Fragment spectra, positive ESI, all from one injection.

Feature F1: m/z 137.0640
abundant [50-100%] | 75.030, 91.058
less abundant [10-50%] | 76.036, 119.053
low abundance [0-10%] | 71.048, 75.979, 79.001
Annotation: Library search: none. No confident formula. Neutral losses: H2O to 119.053, CH2O2 to 91.058. It comes off at 573 s. Collision energy 30.

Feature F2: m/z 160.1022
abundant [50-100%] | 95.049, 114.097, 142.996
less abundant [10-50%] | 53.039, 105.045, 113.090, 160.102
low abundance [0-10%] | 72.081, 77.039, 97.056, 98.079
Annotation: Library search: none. No confident formula. Neutral losses: CH2O2 to 114.097. It comes off at 572 s. Collision energy 30.

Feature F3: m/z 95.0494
abundant [50-100%] | 95.049 [C6H7O+ precursor]
low abundance [0-10%] | 53.039 [C4H5+ loss of C2H2O], 67.054 [C5H7+ loss of CO]
Annotation: Likely formula C6H6O ([M+H]+, ion C6H7O+). Estimated probability 0.86. It comes off at 571 s. Collision energy 30.
Ranked candidates for C6H6O [M+H]+: Phenol, Oc1ccccc1, p=0.41; bicyclo[2.2.0]hex-5-en-2-one, O=C1CC2C=CC12, p=0.04; none of these, p=0.55

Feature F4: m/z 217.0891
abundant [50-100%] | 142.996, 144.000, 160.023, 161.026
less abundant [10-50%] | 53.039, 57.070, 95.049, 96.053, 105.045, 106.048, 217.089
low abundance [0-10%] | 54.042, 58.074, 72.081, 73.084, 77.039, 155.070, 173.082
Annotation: Likely magnesium adduct ion: MgC4H16N3O4Na+. Estimated probability 0.55. It comes off at 574 s. Collision energy 30.

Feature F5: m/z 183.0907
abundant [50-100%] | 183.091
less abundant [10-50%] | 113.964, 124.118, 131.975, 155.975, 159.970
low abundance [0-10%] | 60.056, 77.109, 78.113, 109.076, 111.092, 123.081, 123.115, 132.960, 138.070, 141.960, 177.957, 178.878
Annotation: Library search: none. No confident formula. Neutral losses: CH3NO to 138.070. Low-mass fragments fit 123.081 C8H11O+, 109.076 C6H9N2+. It comes off at 574 s. Collision energy 30.

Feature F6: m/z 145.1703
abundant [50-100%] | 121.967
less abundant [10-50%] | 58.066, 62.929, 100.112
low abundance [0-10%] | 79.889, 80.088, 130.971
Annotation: Ion formula probably C8H21N2+. Much of the strong signal is not assigned to this ion. The spectrum may be mixed. It comes off at 574 s. Collision energy 30.

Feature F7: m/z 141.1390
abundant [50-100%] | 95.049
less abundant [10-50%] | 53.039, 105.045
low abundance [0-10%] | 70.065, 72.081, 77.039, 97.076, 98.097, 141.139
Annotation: Likely formula C8H16N2 ([M+H]+, ion C8H17N2+). Much of the strong signal is not assigned to this ion. The spectrum may be mixed. It comes off at 574 s. Collision energy 30.

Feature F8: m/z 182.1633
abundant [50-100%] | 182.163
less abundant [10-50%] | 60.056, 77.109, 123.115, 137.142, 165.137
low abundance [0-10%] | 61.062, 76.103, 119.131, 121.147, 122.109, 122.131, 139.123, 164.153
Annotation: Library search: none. No confident formula. Neutral losses: NH3 to 165.137, CH3NO to 137.142. It comes off at 574 s. Collision energy 30.

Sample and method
Source: Homo sapiens
Acquired on: Thermo Q Exactive Plus Orbitrap
Sample metadata: method: HILIC, positive mode; time: time point 2; material: jejunum lumen supernatant; factor: Time point 2
Title: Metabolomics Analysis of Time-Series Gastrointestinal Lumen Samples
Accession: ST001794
